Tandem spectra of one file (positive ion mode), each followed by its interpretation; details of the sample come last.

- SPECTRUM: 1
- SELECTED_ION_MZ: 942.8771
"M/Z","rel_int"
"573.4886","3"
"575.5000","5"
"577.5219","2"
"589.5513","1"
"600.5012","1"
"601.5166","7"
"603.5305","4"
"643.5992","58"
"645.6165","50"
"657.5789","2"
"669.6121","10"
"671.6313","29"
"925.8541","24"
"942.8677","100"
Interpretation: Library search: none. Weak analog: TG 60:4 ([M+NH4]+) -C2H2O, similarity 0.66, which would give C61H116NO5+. No formula scored well. Losses from the precursor: NH3 to 925.8541. tR 11.2 min.

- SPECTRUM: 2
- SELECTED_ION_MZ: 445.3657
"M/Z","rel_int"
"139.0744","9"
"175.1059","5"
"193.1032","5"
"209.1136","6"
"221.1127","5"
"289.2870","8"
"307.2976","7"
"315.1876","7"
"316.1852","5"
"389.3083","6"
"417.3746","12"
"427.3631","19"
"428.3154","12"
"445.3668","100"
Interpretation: Ion formula probably C29H49O3+. tR 11.4 min.

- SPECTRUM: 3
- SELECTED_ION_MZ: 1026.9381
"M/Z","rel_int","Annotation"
"599.5025","4","C39H67O4+"
"601.5183","5","C39H69O4+"
"603.5310","1","C39H71O4+"
"627.5357","5","C41H71O4+"
"629.5422","1",""
"699.6278","2","C46H83O4+"
"701.6424","5","C46H85O4+"
"703.6586","2","C46H87O4+"
"727.6592","10","C48H87O4+"
"729.6728","15","C48H89O4+"
"968.8860","2",""
"1009.8922","3",""
"1009.9171","5","C66H121O6+"
"1026.9380","100","precursor"
Interpretation: Likely formula C66H120O6 ([M+NH4]+, ion C66H124NO6+). Class: Glycerolipids. tR 11.5 min.

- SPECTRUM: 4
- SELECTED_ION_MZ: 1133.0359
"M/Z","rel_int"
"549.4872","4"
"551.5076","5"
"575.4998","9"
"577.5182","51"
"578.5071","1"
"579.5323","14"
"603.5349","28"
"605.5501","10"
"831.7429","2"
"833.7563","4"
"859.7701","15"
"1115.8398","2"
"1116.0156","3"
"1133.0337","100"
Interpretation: Composition C71H138NO8+; not identified further. tR 11.5 min.

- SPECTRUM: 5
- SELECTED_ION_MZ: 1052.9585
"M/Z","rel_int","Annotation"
"599.4973","2",""
"601.5078","2","C38H67NO4+•"
"603.5333","3","C39H71O4+"
"653.5497","6","C43H73O4+"
"689.6445","3","C45H85O4+"
"703.6586","10","C46H87O4+"
"753.6695","8",""
"755.6909","6","C50H91O4+"
"967.8619","5","C62H113NO6+•"
"970.8765","2","C62H116NO6+"
"994.8809","10","C64H116NO6+"
"1035.9204","7",""
"1035.9580","3","C68H125NO5+•"
"1052.9518","100","precursor"
Interpretation: Ion formula probably C68H126NO6+. Class: Glycerolipids. tR 11.6 min.

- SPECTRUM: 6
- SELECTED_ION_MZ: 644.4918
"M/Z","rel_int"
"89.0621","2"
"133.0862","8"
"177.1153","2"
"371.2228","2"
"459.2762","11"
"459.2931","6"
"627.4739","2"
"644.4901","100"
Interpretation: Ion formula probably C32H70NO11+. The call may need more than this one scan. tR 11.7 min.

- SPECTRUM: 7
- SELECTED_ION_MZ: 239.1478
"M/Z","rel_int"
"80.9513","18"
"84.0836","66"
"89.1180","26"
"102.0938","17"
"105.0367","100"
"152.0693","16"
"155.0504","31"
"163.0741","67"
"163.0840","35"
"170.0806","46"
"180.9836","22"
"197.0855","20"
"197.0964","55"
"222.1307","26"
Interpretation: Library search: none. No formula scored well. tR 11.9 min.

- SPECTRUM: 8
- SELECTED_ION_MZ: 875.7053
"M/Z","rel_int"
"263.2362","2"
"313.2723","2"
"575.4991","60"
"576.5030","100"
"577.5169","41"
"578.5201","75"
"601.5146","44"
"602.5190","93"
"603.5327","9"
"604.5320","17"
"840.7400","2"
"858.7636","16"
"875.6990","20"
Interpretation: Composition C55H96NaO6+; not identified further. This ion alone may not settle the call. tR 12.0 min.

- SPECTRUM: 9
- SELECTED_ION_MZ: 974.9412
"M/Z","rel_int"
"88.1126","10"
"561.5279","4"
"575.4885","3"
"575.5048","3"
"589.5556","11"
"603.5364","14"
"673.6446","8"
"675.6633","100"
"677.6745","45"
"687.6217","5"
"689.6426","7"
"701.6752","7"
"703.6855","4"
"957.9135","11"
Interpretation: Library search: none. No formula scored well. Losses from the precursor: NH3 to 957.9135. Small ions: 88.1126 C5H14N+. tR 12.1 min.

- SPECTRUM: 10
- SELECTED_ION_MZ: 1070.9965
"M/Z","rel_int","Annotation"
"601.5160","18","C39H69O4+"
"603.5310","1","C39H71O4+"
"629.5485","2","C41H73O4+"
"657.5777","1",""
"685.6098","1","C45H81O4+"
"687.6266","1",""
"743.6884","1","C49H91O4+"
"745.7007","1",""
"771.7179","22","C51H95O4+"
"773.7343","21","C51H97O4+"
"797.7288","1",""
"799.7623","1",""
"1053.9735","3","C69H129O6+"
"1070.9998","100","precursor"
Interpretation: Likely formula C69H128O6 ([M+NH4]+, ion C69H132NO6+). Class: Glycerolipids. tR 12.3 min.

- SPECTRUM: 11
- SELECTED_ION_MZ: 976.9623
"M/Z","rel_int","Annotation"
"563.5370","10","C37H71O3+"
"577.5156","3",""
"591.5687","33","C39H75O3+"
"605.5456","5",""
"619.5986","4","C41H79O3+"
"647.6326","4","C43H83O3+"
"675.6639","11","C45H87O3+"
"677.6772","92","C45H89O3+"
"689.6396","11",""
"703.6909","16",""
"705.7109","6","C47H93O3+"
"907.7622","4",""
"959.9330","12","C63H123O5+"
"976.9515","100","precursor"
Interpretation: Ion formula probably C63H126NO5+. tR 12.4 min.

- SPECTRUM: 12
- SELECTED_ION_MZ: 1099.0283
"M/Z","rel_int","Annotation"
"573.4837","1",""
"601.5172","16",""
"603.5353","1",""
"771.7147","1",""
"799.7523","20","C53H99O4+"
"801.7659","18","C53H101O4+"
"825.7637","1",""
"827.7770","1",""
"1063.9834","1",""
"1082.0035","3","C71H133O6+"
"1099.0308","100","precursor"
Interpretation: Ion formula probably C71H136NO6+. tR 12.7 min.

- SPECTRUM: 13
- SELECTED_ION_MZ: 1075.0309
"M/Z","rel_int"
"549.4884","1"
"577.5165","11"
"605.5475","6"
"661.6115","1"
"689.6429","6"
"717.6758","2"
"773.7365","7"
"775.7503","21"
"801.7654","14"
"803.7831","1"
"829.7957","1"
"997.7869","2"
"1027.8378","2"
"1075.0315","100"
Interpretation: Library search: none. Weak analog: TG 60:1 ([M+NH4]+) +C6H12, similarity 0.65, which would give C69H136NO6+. No formula scored well. tR 13.1 min.

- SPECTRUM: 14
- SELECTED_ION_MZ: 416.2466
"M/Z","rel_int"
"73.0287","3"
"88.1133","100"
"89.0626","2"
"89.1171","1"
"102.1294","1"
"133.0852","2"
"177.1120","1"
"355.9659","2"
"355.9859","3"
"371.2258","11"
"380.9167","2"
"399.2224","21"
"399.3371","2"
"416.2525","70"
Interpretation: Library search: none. No formula scored well. Losses from the precursor: NH3 to 399.2224, CH3NO to 371.2258. tR 13.2 min.

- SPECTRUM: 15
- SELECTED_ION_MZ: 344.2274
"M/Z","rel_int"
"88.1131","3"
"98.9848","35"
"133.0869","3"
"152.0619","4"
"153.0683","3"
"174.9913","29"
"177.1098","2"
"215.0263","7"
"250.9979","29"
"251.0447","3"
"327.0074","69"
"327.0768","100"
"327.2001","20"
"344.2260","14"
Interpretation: Ion formula probably C14H34NO8+. The call may need more than this one scan. Much of the strong signal is not assigned to this ion. tR 13.3 min.

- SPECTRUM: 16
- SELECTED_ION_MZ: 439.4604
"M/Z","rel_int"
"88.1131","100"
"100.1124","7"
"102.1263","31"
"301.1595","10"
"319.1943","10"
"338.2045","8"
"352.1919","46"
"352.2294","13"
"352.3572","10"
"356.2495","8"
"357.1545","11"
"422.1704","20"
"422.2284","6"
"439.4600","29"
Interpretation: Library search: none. No formula scored well. Small ions: 100.1124 C6H14N+, 88.1131 C5H14N+. tR 14.0 min.

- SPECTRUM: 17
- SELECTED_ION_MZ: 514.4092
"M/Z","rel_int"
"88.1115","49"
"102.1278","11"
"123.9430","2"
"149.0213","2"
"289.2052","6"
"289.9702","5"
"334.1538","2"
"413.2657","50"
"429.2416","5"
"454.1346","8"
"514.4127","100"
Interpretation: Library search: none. No formula scored well. Small ions: 102.1278 C6H16N+, 88.1115 C5H14N+. tR 14.0 min.

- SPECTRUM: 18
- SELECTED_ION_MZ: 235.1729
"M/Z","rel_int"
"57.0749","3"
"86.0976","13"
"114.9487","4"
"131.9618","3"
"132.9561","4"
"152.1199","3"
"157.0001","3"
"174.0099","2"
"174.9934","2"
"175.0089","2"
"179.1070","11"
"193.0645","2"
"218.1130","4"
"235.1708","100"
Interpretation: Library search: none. No formula scored well. tR 15.9 min.

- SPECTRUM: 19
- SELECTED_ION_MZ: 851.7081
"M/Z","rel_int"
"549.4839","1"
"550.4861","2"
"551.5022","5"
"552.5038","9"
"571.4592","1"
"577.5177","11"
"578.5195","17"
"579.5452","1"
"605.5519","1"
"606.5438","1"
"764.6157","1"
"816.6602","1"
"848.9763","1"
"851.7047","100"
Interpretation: Ion formula probably C53H96NaO6+. This ion alone may not settle the call. tR 16.2 min.

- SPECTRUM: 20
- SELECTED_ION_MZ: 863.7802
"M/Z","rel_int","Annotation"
"562.4953","4",""
"563.5029","9",""
"564.5067","16",""
"566.5144","3","C35H68NO4+"
"575.5012","4",""
"576.4962","4","C36H66NO4+"
"577.5247","4",""
"578.5142","5","C36H68NO4+"
"589.5225","4","C38H69O4+"
"590.5239","7",""
"591.5394","2",""
"603.5353","3","C39H71O4+"
"604.5337","5","C38H70NO4+"
"863.7764","100","precursor"
Interpretation: Ion formula probably C53H103N2O6+. This ion alone may not settle the call. tR 16.2 min.

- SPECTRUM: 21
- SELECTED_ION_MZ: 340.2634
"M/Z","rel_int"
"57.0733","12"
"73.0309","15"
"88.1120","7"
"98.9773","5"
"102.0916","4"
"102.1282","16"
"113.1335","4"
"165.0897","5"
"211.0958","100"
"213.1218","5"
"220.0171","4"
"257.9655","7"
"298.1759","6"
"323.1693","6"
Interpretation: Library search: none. No formula scored well. Small ions: 102.1282 C6H16N+, 88.1120 C5H14N+. tR 16.8 min.

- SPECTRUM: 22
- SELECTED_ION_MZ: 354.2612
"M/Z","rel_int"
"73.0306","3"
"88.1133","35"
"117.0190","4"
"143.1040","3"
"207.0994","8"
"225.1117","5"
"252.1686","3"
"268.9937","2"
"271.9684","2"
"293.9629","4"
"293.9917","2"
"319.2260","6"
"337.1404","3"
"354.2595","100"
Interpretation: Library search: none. No formula scored well. Losses from the precursor: H2O + NH3 to 319.2260. Small ions: 117.0190 C4H5O4+. tR 17.2 min.

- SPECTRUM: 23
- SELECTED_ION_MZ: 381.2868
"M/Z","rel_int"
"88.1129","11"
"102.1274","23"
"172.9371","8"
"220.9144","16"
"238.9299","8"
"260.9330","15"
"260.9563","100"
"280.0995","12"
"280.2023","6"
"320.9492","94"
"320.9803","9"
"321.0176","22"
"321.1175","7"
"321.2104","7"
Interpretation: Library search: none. No formula scored well. Small ions: 102.1274 C6H16N+, 88.1129 C5H14N+. tR 17.4 min.

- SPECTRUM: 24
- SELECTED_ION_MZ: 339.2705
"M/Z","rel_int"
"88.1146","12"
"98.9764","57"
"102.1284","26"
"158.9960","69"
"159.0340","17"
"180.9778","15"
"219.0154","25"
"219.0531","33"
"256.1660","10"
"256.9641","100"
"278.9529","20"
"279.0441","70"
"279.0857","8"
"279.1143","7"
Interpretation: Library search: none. No formula scored well. Small ions: 102.1284 C6H16N+. tR 17.5 min.

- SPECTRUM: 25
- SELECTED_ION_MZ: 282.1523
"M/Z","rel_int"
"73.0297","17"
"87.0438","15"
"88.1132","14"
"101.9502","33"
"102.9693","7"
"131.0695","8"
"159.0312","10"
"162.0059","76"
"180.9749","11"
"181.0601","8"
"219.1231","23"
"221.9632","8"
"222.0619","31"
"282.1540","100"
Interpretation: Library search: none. No formula scored well. Small ions: 87.0438 C4H7O2+. tR 17.6 min.

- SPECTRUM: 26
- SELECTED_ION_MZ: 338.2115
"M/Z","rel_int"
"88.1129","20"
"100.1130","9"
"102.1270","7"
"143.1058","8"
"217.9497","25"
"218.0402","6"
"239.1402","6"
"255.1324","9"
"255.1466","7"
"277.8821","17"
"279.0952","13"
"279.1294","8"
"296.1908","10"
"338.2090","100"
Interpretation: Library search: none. No formula scored well. Small ions: 102.1270 C6H16N+, 100.1130 C6H14N+, 88.1129 C5H14N+. tR 17.9 min.

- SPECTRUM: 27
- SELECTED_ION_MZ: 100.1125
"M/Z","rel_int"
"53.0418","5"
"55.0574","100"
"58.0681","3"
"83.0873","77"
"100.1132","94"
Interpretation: Composition C6H14N+; not identified further. tR 17.9 min.

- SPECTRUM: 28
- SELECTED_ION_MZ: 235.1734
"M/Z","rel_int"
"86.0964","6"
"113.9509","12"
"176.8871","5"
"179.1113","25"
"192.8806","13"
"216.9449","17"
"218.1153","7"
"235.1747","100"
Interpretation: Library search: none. No formula scored well. Losses from the precursor: C4H8 to 179.1113. tR 18.1 min.

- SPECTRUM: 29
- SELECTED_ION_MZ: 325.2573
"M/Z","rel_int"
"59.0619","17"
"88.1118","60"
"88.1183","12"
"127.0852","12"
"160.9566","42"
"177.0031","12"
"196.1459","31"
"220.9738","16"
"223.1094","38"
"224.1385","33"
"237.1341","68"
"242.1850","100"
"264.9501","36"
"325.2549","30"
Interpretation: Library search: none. No formula scored well. Small ions: 88.1118 C5H14N+. tR 18.2 min.

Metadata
Sample origin: Homo sapiens
Sample: method: QTOF positive mode; treatment: before acute exercise; material: subcutaneous adipose tissue
Project: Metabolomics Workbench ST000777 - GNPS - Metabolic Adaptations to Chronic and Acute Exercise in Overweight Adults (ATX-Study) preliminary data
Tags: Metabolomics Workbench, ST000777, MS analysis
